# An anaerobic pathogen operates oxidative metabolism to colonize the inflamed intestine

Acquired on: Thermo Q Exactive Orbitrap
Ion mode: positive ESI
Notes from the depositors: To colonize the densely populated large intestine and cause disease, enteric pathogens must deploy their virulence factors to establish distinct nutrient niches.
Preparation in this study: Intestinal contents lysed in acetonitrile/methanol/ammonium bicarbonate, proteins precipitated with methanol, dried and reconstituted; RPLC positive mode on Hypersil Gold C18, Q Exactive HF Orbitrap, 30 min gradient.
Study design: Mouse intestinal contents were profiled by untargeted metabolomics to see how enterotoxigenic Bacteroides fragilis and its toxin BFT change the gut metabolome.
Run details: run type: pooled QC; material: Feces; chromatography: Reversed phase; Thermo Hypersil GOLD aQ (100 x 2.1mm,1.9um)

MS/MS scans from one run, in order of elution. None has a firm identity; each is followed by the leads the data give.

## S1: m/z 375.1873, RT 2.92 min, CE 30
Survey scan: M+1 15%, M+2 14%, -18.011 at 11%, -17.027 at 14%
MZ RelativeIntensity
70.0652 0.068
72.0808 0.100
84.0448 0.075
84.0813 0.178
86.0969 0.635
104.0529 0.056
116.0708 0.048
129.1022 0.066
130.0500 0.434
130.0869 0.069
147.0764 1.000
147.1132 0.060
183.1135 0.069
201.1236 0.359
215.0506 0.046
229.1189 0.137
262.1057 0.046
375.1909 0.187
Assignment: Tentatively Asp-Leu-Gln, CC(C)CC(NC(=O)C(N)CC(=O)O)C(=O)NC(CCC(N)=O)C(=O)O or a related isomer (C15H26N4O7, [M+H]+). Estimated probability 0.50.
Peak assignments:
  70.0652 C4H8N+
  72.0808 C4H10N+
  84.0448 C4H6NO+
  84.0813 C5H10N+
  86.0969 C5H12N+
  116.0708 C5H10NO2+
  129.1022 C6H13N2O+
  130.0500 C5H8NO3+
  130.0869 C6H12NO2+
  147.0764 C5H11N2O3+
  147.1132 C6H15N2O2+
  183.1135 C9H15N2O2+ (loss of C6H12N2O5)
  201.1236 C9H17N2O3+ (loss of C6H10N2O4)
  229.1189 C10H17N2O4+ (loss of C5H10N2O3)
  375.1909 C15H27N4O7+ precursor

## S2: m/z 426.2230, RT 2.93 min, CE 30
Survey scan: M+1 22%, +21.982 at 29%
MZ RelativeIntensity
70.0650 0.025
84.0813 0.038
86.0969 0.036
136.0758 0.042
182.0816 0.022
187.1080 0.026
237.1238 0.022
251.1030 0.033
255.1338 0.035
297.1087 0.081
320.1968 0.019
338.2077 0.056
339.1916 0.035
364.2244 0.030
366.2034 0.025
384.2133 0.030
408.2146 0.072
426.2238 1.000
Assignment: C20H32N3O7+; most likely C20H31N3O7 as [M+H]+. No structure assigned. Estimated probability 0.75.
Peak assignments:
  70.0650 C4H8N+
  84.0813 C5H10N+
  86.0969 C5H12N+
  136.0758 C8H10NO+
  182.0816 C9H12NO3+
  187.1080 C8H15N2O3+
  237.1238 C12H17N2O3+ (loss of C8H15NO4)
  251.1030 C12H15N2O4+ (loss of C8H17NO3)
  255.1338 C12H19N2O4+ (loss of C8H13NO3)
  297.1087 C13H17N2O6+ (loss of C7H15NO)
  320.1968 C17H26N3O3+ (loss of C3H6O4)
  338.2077 C17H28N3O4+ (loss of C3H4O3)
  339.1916 C17H27N2O5+ (loss of C3H5NO2)
  364.2244 C19H30N3O4+ (loss of CH2O3)
  366.2034 C18H28N3O5+ (loss of C2H4O2)
  384.2133 C18H30N3O6+ (loss of C2H2O)
  426.2238 C20H32N3O7+ precursor

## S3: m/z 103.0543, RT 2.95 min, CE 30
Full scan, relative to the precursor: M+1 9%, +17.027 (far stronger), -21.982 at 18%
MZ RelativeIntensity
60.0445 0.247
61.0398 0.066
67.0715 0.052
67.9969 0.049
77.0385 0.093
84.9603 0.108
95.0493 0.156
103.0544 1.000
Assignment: Ion formula probably C8H7+. This scan alone may not settle the call.

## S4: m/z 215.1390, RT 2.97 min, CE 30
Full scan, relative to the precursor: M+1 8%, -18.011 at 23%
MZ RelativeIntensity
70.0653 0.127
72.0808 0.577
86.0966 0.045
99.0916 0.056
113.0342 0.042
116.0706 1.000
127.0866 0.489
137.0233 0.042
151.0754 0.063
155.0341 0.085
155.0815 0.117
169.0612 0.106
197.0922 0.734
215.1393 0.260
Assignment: Tentatively Valylproline, CC(C)C(N)C(=O)N1CCCC1C(=O)O or a related isomer (C10H18N2O3, [M+H]+). Estimated probability 0.61.
Structure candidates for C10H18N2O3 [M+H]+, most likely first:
  0.38 Valylproline, CC(C)C(N)C(=O)N1CCCC1C(=O)O
  0.62 something else
Peak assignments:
  70.0653 C4H8N+ (loss of C6H11NO3)
  72.0808 C4H10N+ (loss of C6H9NO3)
  86.0966 C5H12N+ (loss of C5H7NO3)
  99.0916 C5H11N2+ (loss of C5H8O3)
  113.0342 C4H5N2O2+ (loss of C6H14O)
  116.0706 C5H10NO2+ (loss of C5H9NO)
  127.0866 C6H11N2O+ (loss of C4H8O2)
  151.0754 C9H11O2+ (loss of CH8N2O)
  155.0815 C7H11N2O2+ (loss of C3H8O)
  215.1393 C10H19N2O3+ precursor

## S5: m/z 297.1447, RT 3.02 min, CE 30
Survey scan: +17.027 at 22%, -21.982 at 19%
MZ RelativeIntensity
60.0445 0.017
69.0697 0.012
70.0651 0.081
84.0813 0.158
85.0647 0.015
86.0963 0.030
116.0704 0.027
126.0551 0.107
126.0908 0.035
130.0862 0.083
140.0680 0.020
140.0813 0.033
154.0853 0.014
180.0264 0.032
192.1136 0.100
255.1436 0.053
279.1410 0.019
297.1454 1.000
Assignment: C14H21N2O5+; most likely C14H20N2O5 as [M+H]+. No structure assigned. This scan alone may not settle the call. Estimated probability 0.90.
Structure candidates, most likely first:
  0.05 CC(=O)NC(CCCCn1cc(O)c(=O)cc1C)C(=O)O as [M+H]+ (in silico)
  0.04 CC(=O)NC(CCCCn1ccc(=O)c(O)c1C)C(=O)O as [M+H]+ (in silico)
  0.04 CC(=O)NC(CCCC[n+]1cc(O)cc(CO)c1)C(=O)O as [M]+
  0.87 something else
Peak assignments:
  60.0445 C2H6NO+
  69.0697 C5H9+
  70.0651 C4H8N+
  84.0813 C5H10N+
  85.0647 C5H9O+
  86.0963 C5H12N+
  116.0704 C5H10NO2+ (loss of C9H11NO3)
  126.0551 C6H8NO2+ (loss of C8H13NO3)
  126.0908 C7H12NO+ (loss of C7H9NO4)
  130.0862 C6H12NO2+ (loss of C8H9NO3)
  297.1454 C14H21N2O5+ precursor

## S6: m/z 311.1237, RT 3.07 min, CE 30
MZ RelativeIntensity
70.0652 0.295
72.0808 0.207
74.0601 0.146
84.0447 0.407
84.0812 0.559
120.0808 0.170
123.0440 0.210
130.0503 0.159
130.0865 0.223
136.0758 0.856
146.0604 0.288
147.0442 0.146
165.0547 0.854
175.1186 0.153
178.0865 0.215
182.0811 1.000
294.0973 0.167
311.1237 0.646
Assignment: [M+H]+ of C14H18N2O6; probably Glutamyltyrosine, NC(CCC(=O)NC(Cc1ccc(O)cc1)C(=O)O)C(=O)O or a near isomer. Likely class: Carboxylic acids and derivatives. Estimated probability 0.87. The spectrum may be mixed.
Structure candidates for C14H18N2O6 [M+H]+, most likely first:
  0.42 Glutamyltyrosine, NC(CCC(=O)NC(Cc1ccc(O)cc1)C(=O)O)C(=O)O
  0.06 alpha-Glutamyl-Tyrosine, NC(CCC(=O)O)C(=O)NC(Cc1ccc(O)cc1)C(=O)O
  0.52 something else
Peak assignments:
  70.0652 C4H8N+
  72.0808 C4H10N+
  74.0601 C3H8NO+
  84.0447 C4H6NO+
  84.0812 C5H10N+
  120.0808 C8H10N+ (loss of C6H9NO6)
  123.0440 C7H7O2+ (loss of C7H12N2O4)
  130.0503 C5H8NO3+ (loss of C9H11NO3)
  130.0865 C6H12NO2+ (loss of C8H7NO4)
  136.0758 C8H10NO+ (loss of C6H9NO5)
  146.0604 C9H8NO+ (loss of C5H11NO5)
  147.0442 C9H7O2+ (loss of C5H12N2O4)
  165.0547 C9H9O3+ (loss of C5H10N2O3)
  178.0865 C10H12NO2+ (loss of C4H7NO4)
  182.0811 C9H12NO3+ (loss of C5H7NO3)
  294.0973 C14H16NO6+ (loss of NH3)
  311.1237 C14H19N2O6+ precursor

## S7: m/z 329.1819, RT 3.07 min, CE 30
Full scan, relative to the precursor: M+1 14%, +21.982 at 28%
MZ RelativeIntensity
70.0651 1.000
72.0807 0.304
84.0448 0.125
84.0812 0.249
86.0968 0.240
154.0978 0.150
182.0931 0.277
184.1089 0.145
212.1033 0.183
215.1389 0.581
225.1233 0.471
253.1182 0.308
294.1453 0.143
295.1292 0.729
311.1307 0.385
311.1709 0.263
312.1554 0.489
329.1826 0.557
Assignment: Tentatively Asn-Pro-Val, CC(C)C(NC(=O)C1CCCN1C(=O)C(N)CC(N)=O)C(=O)O or a related isomer (C14H24N4O5, [M+H]+). Estimated probability 0.69.
Structure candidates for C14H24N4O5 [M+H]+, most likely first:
  0.69 Asn-Pro-Val, CC(C)C(NC(=O)C1CCCN1C(=O)C(N)CC(N)=O)C(=O)O
  0.31 something else
Peak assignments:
  70.0651 C4H8N+
  72.0807 C4H10N+
  84.0448 C4H6NO+
  84.0812 C5H10N+
  86.0968 C5H12N+
  154.0978 C7H12N3O+ (loss of C7H13NO4)
  182.0931 C8H12N3O2+ (loss of C6H13NO3)
  184.1089 C8H14N3O2+ (loss of C6H11NO3)
  212.1033 C9H14N3O3+ (loss of C5H11NO2)
  215.1389 C10H19N2O3+ (loss of C4H6N2O2)
  225.1233 C11H17N2O3+ (loss of C3H8N2O2)
  253.1182 C12H17N2O4+ (loss of C2H8N2O)
  294.1453 C14H20N3O4+ (loss of H2O + NH3)
  311.1709 C14H23N4O4+ (loss of H2O)
  312.1554 C14H22N3O5+ (loss of NH3)
  329.1826 C14H25N4O5+ precursor

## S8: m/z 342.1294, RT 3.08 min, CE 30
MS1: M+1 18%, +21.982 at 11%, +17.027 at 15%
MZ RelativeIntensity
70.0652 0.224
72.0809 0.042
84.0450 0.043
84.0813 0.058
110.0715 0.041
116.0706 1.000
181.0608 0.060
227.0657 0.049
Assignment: C14H20N3O7+; most likely C14H19N3O7 as [M+H]+. No structure assigned. Estimated probability 0.89.
Structure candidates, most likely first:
  0.21 O=C(O)CC(NC(=O)C1CCC(=O)N1)C(=O)N1CCCC1C(=O)O as [M+H]+ (in silico)
  0.03 Glu-Asp-Pro, NC(CCC(=O)O)C(=O)NC(CC(=O)O)C(=O)N1CCCC1C(=O)O as [M+H-H2O]+
  0.76 something else
Peak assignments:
  70.0652 C4H8N+
  72.0809 C4H10N+
  84.0450 C4H6NO+
  84.0813 C5H10N+
  110.0715 C5H8N3+
  116.0706 C5H10NO2+
  181.0608 C8H9N2O3+ (loss of C6H11NO4)
  227.0657 C9H11N2O5+ (loss of C5H9NO2)

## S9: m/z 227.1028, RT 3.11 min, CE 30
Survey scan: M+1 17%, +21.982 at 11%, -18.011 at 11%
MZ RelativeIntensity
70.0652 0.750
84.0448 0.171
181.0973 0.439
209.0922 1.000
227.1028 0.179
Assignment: Tentatively Cyclo(Pro-Glu), O=C(O)CCC1NC(=O)C2CCCN2C1=O or a related isomer (C10H14N2O4, [M+H]+). Estimated probability 0.59.
Structure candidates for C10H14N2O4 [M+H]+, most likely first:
  0.59 Cyclo(Pro-Glu), O=C(O)CCC1NC(=O)C2CCCN2C1=O
  0.04 PyroGlu-Pro, O=C1CCC(C(=O)N2CCCC2C(=O)O)N1
  0.03 O=C(O)C1CCC(=O)N1C(=O)C1CCCN1
  0.34 something else
Peak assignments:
  70.0652 C4H8N+ (loss of C6H7NO4)
  84.0448 C4H6NO+ (loss of C6H9NO3)
  181.0973 C9H13N2O2+ (loss of CH2O2)
  209.0922 C10H13N2O3+ (loss of H2O)
  227.1028 C10H15N2O4+ precursor

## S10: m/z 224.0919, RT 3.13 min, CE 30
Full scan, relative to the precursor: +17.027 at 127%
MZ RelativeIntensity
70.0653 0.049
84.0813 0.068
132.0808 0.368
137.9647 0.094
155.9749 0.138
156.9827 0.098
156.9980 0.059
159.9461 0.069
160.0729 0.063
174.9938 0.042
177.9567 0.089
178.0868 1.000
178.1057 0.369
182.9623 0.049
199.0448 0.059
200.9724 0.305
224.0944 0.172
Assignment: Ion formula probably C11H14NO4+. The call may need more than this one scan. Estimated probability 0.84.
Peak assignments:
  70.0653 C4H8N+ (loss of C7H6O4)
  84.0813 C5H10N+ (loss of C6H4O4)
  132.0808 C9H10N+ (loss of C2H4O4)
  178.0868 C10H12NO2+ (loss of CH2O2)
  224.0944 C11H14NO4+ precursor

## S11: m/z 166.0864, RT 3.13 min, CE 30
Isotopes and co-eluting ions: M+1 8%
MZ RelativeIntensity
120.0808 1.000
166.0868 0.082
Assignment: [M+H]+ of C9H11NO2, probably Phenylalanine, NC(Cc1ccccc1)C(=O)O. Estimated probability 0.83.
Structure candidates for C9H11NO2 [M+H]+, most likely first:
  0.83 Phenylalanine, NC(Cc1ccccc1)C(=O)O
  0.17 something else
Peak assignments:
  120.0808 C8H10N+ phenylalanine immonium
  166.0868 C9H12NO2+ precursor

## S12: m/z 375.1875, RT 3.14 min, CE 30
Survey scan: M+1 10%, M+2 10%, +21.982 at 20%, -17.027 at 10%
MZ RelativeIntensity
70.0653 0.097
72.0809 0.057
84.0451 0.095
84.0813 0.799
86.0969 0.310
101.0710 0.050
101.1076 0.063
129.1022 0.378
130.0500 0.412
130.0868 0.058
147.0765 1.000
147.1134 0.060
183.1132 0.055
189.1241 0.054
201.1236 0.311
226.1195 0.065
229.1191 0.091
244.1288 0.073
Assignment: Tentatively Leu-Asp-Gln, CC(C)CC(N)C(=O)NC(CC(=O)O)C(=O)NC(CCC(N)=O)C(=O)O or a related isomer (C15H26N4O7, [M+H]+). Estimated probability 0.51.
Peak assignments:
  70.0653 C4H8N+
  72.0809 C4H10N+
  84.0451 C4H6NO+
  84.0813 C5H10N+
  86.0969 C5H12N+
  101.0710 C4H9N2O+
  101.1076 C5H13N2+
  129.1022 C6H13N2O+
  130.0500 C5H8NO3+
  130.0868 C6H12NO2+
  147.0765 C5H11N2O3+
  147.1134 C6H15N2O2+
  183.1132 C9H15N2O2+ (loss of C6H12N2O5)
  189.1241 C8H17N2O3+ (loss of C7H10N2O4)
  201.1236 C9H17N2O3+ (loss of C6H10N2O4)
  226.1195 C10H16N3O3+ (loss of C5H11NO4)
  229.1191 C10H17N2O4+ (loss of C5H10N2O3)
  244.1288 C10H18N3O4+ (loss of C5H9NO3)

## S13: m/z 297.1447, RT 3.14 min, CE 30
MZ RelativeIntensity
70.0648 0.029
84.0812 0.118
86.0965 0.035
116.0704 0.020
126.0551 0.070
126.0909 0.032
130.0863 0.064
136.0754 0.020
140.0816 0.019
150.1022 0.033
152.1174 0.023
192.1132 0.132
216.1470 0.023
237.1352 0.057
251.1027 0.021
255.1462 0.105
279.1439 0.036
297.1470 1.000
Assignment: By mass alone: 150.1022 C8H12N3+, 140.0816 C6H10N3O+, 136.0754 C8H10NO+, 130.0863 C6H12NO2+, 126.0551 C6H8NO2+, 116.0704 C5H10NO2+, 86.0965 C5H12N+, 84.0812 C5H10N+, 70.0648 C4H8N+. Possible markers: 136.0754 (tyrosine immonium), 86.0965 (leucine or isoleucine immonium), 84.0812 (lysine or pipecolate immonium). Formula: undetermined. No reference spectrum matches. The spectrum may be mixed.

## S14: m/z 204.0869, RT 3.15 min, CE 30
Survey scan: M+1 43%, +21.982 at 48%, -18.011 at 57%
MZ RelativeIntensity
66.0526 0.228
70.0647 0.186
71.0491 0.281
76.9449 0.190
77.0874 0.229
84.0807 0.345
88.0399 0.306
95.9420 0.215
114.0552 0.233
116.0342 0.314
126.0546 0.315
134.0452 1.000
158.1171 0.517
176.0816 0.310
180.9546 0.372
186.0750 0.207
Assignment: By mass alone: 126.0546 C6H8NO2+, 116.0342 C4H6NO3+, 114.0552 C5H8NO2+, 88.0399 C3H6NO2+, 84.0807 C5H10N+, 71.0491 C4H7O+, 70.0647 C4H8N+. Possible markers: 84.0807 (lysine or pipecolate immonium), 70.0647 (proline immonium). Formula: undetermined. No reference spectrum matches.

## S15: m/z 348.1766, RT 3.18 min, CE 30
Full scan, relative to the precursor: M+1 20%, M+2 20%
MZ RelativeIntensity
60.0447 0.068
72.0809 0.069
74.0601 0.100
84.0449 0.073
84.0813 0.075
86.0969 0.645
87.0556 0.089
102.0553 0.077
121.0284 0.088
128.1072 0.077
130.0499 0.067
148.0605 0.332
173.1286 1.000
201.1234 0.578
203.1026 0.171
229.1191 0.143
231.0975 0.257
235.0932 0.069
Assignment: C14H26N3O7+; most likely C14H25N3O7 as [M+H]+. No structure assigned. Estimated probability 0.98.
Structure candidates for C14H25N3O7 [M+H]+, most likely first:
  0.17 Leu-Ser-Glu, CC(C)CC(N)C(=O)NC(CO)C(=O)NC(CCC(=O)O)C(=O)O
  0.83 something else
Peak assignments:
  60.0447 C2H6NO+
  72.0809 C4H10N+
  74.0601 C3H8NO+
  84.0449 C4H6NO+
  84.0813 C5H10N+
  86.0969 C5H12N+
  87.0556 C3H7N2O+
  102.0553 C4H8NO2+
  121.0284 C7H5O2+
  128.1072 C7H14NO+
  130.0499 C5H8NO3+
  148.0605 C5H10NO4+
  173.1286 C8H17N2O2+ (loss of C6H9NO5)
  201.1234 C9H17N2O3+ (loss of C5H9NO4)
  203.1026 C8H15N2O4+ (loss of C6H11NO3)
  229.1191 C10H17N2O4+ (loss of C4H9NO3)
  231.0975 C9H15N2O5+ (loss of C5H11NO2)
  235.0932 C8H15N2O6+ (loss of C6H11NO)

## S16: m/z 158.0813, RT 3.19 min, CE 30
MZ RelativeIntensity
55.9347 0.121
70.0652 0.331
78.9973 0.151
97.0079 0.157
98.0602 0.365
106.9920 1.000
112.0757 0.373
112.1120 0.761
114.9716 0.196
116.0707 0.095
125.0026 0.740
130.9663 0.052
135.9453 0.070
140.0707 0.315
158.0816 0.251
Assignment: Composition C7H12NO3+; not identified further. Some main peaks are unassigned, so the spectrum may be mixed. The spectrum may be mixed.

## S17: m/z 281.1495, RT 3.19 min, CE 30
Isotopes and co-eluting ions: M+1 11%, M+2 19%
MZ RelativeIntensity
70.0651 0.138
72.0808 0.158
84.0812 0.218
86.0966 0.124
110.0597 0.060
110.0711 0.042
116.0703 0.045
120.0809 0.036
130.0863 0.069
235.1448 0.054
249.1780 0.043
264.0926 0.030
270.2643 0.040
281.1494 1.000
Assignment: [M+H]+ of C14H20N2O4; probably Val-Tyr, CC(C)C(N)C(=O)NC(Cc1ccc(O)cc1)C(=O)O or a near isomer. This scan alone may not settle the call. Estimated probability 0.79.
Structure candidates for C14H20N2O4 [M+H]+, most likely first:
  0.79 Val-Tyr, CC(C)C(N)C(=O)NC(Cc1ccc(O)cc1)C(=O)O
  0.21 something else
Peak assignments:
  70.0651 C4H8N+
  72.0808 C4H10N+
  84.0812 C5H10N+ (loss of C9H11NO4)
  86.0966 C5H12N+ (loss of C9H9NO4)
  110.0597 C6H8NO+ (loss of C8H13NO3)
  116.0703 C5H10NO2+ (loss of C9H11NO2)
  120.0809 C8H10N+ (loss of C6H11NO4)
  130.0863 C6H12NO2+ (loss of C8H9NO2)
  235.1448 C13H19N2O2+ (loss of CH2O2)
  281.1494 C14H21N2O4+ precursor

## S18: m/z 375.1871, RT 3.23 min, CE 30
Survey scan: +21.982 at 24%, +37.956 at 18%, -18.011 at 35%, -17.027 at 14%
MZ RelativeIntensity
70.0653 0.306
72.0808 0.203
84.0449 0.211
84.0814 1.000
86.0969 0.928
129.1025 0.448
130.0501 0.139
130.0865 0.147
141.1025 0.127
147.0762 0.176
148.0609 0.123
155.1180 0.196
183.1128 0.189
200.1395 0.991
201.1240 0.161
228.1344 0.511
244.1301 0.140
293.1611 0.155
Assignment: Tentatively Leu-Asn-Glu, CC(C)CC(N)C(=O)NC(CC(N)=O)C(=O)NC(CCC(=O)O)C(=O)O or a related isomer (C15H26N4O7, [M+H]+). Likely class: Polypeptides. Estimated probability 0.51.
Peak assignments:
  70.0653 C4H8N+
  72.0808 C4H10N+
  84.0449 C4H6NO+
  84.0814 C5H10N+
  86.0969 C5H12N+
  129.1025 C6H13N2O+
  130.0501 C5H8NO3+
  130.0865 C6H12NO2+
  141.1025 C7H13N2O+
  147.0762 C5H11N2O3+
  148.0609 C5H10NO4+
  155.1180 C8H15N2O+
  183.1128 C9H15N2O2+ (loss of C6H12N2O5)
  200.1395 C9H18N3O2+ (loss of C6H9NO5)
  201.1240 C9H17N2O3+ (loss of C6H10N2O4)
  228.1344 C10H18N3O3+ (loss of C5H9NO4)
  244.1301 C10H18N3O4+ (loss of C5H9NO3)
  293.1611 C14H21N4O3+ (loss of CH6O4)

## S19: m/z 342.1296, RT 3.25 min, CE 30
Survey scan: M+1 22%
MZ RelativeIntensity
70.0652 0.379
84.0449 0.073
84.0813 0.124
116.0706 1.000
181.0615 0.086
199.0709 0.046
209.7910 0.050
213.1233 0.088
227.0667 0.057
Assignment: C14H20N3O7+; most likely C14H19N3O7 as [M+H]+. No structure assigned. Estimated probability 0.88.
Structure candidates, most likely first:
  0.21 O=C(O)CC(NC(=O)C1CCC(=O)N1)C(=O)N1CCCC1C(=O)O as [M+H]+ (in silico)
  0.03 Glu-Asp-Pro, NC(CCC(=O)O)C(=O)NC(CC(=O)O)C(=O)N1CCCC1C(=O)O as [M+H-H2O]+
  0.76 something else
Peak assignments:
  70.0652 C4H8N+
  84.0449 C4H6NO+
  84.0813 C5H10N+
  116.0706 C5H10NO2+
  181.0615 C8H9N2O3+ (loss of C6H11NO4)
  199.0709 C8H11N2O4+ (loss of C6H9NO3)
  213.1233 C10H17N2O3+ (loss of C4H3NO4)
  227.0667 C9H11N2O5+ (loss of C5H9NO2)

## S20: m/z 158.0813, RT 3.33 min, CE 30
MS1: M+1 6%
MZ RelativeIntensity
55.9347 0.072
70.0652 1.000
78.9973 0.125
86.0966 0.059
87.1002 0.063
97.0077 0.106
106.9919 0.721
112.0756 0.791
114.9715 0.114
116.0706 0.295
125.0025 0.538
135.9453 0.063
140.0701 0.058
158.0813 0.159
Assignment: [M+H]+ of C7H11NO3, probably N-acetylproline, CC(=O)N1CCCC1C(=O)O. Estimated probability 0.78.
Structure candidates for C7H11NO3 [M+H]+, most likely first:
  0.78 N-acetylproline, CC(=O)N1CCCC1C(=O)O
  0.03 2-acetamidopent-4-enoic acid, C=CCC(NC(C)=O)C(=O)O
  0.19 something else
Peak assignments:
  70.0652 C4H8N+ pyrrolinium (proline/pyrrolidine immonium)
  86.0966 C5H12N+ (loss of C2O3)
  112.0756 C6H10NO+ (loss of CH2O2)
  116.0706 C5H10NO2+ (loss of C2H2O)
  140.0701 C7H10NO2+ (loss of H2O)
  158.0813 C7H12NO3+ precursor

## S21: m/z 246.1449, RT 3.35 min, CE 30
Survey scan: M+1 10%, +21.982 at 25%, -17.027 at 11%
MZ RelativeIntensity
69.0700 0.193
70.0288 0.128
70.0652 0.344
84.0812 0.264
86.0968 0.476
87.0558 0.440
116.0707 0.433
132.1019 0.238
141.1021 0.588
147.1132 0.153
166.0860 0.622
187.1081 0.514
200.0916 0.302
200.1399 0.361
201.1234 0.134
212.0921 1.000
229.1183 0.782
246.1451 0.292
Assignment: C10H20N3O4+; most likely C10H19N3O4 as [M+H]+. No structure assigned. Estimated probability 0.95.
Structure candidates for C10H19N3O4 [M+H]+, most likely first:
  0.18 Asparaginyl-Isoleucine, CCC(C)C(NC(=O)C(N)CC(N)=O)C(=O)O
  0.04 Asn-Leu, CC(C)CC(NC(=O)C(N)CC(N)=O)C(=O)O
  0.78 something else
Peak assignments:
  69.0700 C5H9+ (loss of C5H11N3O4)
  70.0288 C3H4NO+ (loss of C7H16N2O3)
  70.0652 C4H8N+ (loss of C6H12N2O4)
  84.0812 C5H10N+ (loss of C5H10N2O4)
  86.0968 C5H12N+ (loss of C5H8N2O4)
  87.0558 C3H7N2O+ (loss of C7H13NO3)
  116.0707 C5H10NO2+ (loss of C5H10N2O2)
  132.1019 C6H14NO2+ (loss of C4H6N2O2)
  141.1021 C7H13N2O+ (loss of C3H7NO3)
  147.1132 C6H15N2O2+ (loss of C4H5NO2)
  166.0860 C9H12NO2+ (loss of CH8N2O2)
  187.1081 C8H15N2O3+ (loss of C2H5NO)
  200.0916 C9H14NO4+ (loss of CH6N2)
  200.1399 C9H18N3O2+ (loss of CH2O2)
  201.1234 C9H17N2O3+ (loss of CH3NO)
  229.1183 C10H17N2O4+ (loss of NH3)
  246.1451 C10H20N3O4+ precursor

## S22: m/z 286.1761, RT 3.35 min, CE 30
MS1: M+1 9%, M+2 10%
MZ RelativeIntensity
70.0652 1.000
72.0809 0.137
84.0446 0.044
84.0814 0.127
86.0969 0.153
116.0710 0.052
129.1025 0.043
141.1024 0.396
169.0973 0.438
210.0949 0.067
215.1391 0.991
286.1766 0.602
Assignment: Tentatively Ala-Pro-Val, CC(N)C(=O)N1CCCC1C(=O)NC(C(=O)O)C(C)C or a related isomer (C13H23N3O4, [M+H]+). Estimated probability 0.65.
Structure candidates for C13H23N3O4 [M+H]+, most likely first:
  0.65 Ala-Pro-Val, CC(N)C(=O)N1CCCC1C(=O)NC(C(=O)O)C(C)C
  0.35 something else
Peak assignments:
  70.0652 C4H8N+
  72.0809 C4H10N+
  84.0446 C4H6NO+
  84.0814 C5H10N+
  86.0969 C5H12N+
  116.0710 C5H10NO2+ (loss of C8H14N2O2)
  129.1025 C6H13N2O+ (loss of C7H11NO3)
  141.1024 C7H13N2O+ (loss of C6H11NO3)
  169.0973 C8H13N2O2+ (loss of C5H11NO2)
  215.1391 C10H19N2O3+ (loss of C3H5NO)
  286.1766 C13H24N3O4+ precursor

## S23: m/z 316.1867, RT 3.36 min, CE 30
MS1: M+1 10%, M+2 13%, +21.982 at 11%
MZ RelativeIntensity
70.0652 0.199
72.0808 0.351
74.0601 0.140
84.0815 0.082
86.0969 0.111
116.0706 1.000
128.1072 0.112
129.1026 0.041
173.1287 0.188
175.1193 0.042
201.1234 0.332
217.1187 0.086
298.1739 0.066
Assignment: Tentatively Thr-Val-Pro, CC(C)C(NC(=O)C(N)C(C)O)C(=O)N1CCCC1C(=O)O or a related isomer (C14H25N3O5, [M+H]+). Likely class: Carboxylic acids and derivatives. Estimated probability 0.51.
Structure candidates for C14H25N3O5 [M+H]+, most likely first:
  0.24 Thr-Val-Pro, CC(C)C(NC(=O)C(N)C(C)O)C(=O)N1CCCC1C(=O)O
  0.09 Val-Thr-Pro, CC(C)C(N)C(=O)NC(C(=O)N1CCCC1C(=O)O)C(C)O
  0.67 something else
Peak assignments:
  70.0652 C4H8N+
  72.0808 C4H10N+
  74.0601 C3H8NO+
  84.0815 C5H10N+
  86.0969 C5H12N+
  116.0706 C5H10NO2+
  128.1072 C7H14NO+ (loss of C7H12N2O4)
  129.1026 C6H13N2O+ (loss of C8H13NO4)
  173.1287 C8H17N2O2+ (loss of C6H9NO3)
  201.1234 C9H17N2O3+ (loss of C5H9NO2)
  217.1187 C9H17N2O4+ (loss of C5H9NO)

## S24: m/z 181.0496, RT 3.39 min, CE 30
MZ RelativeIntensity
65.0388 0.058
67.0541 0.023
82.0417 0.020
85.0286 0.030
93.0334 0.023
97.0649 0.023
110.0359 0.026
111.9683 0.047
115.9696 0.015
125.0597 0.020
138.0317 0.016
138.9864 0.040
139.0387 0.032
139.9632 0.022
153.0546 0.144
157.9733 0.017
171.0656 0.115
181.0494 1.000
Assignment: Tentatively Syringic acid, COc1cc(C(=O)O)cc(OC)c1O or a related isomer (C9H10O5, [M+H-H2O]+). Estimated probability 0.66.
Structure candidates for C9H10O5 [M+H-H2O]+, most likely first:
  0.42 Syringic acid, COc1cc(C(=O)O)cc(OC)c1O
  0.04 3-Hydroxy-4,5-dimethoxybenzoic acid, COc1cc(C(=O)O)cc(O)c1OC
  0.54 something else
Peak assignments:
  65.0388 C5H5+ (loss of C4H4O4)
  67.0541 C5H7+ (loss of C4H2O4)
  85.0286 C4H5O2+ (loss of C5H4O2)
  93.0334 C6H5O+ (loss of C3H4O3)
  97.0649 C6H9O+ (loss of C3O3)
  110.0359 C6H6O2+•
  125.0597 C7H9O2+ (loss of C2O2)
  138.0317 C7H6O3+•
  139.0387 C7H7O3+ (loss of C2H2O)
  153.0546 C8H9O3+ (loss of CO)
  181.0494 C9H9O4+ precursor

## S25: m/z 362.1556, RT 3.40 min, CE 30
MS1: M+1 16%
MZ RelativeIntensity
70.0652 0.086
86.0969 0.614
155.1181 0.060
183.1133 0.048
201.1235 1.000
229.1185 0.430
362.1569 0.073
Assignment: Tentatively Asp-Leu-Asp, CC(C)CC(NC(=O)C(N)CC(=O)O)C(=O)NC(CC(=O)O)C(=O)O or a related isomer (C14H23N3O8, [M+H]+). Estimated probability 0.52.
Structure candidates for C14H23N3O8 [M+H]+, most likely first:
  0.10 Asp-Ile-Asp, CCC(C)C(NC(=O)C(N)CC(=O)O)C(=O)NC(CC(=O)O)C(=O)O
  0.08 Asp-Leu-Asp, CC(C)CC(NC(=O)C(N)CC(=O)O)C(=O)NC(CC(=O)O)C(=O)O
  0.04 CC(C)CC(NC(=O)CC(N)C(=O)O)C(=O)NC(CC(=O)O)C(=O)O (in silico)
  0.78 something else
Peak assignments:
  70.0652 C4H8N+
  86.0969 C5H12N+
  155.1181 C8H15N2O+
  183.1133 C9H15N2O2+ (loss of C5H9NO6)
  201.1235 C9H17N2O3+ (loss of C5H7NO5)
  229.1185 C10H17N2O4+ (loss of C4H7NO4)
  362.1569 C14H24N3O8+ precursor
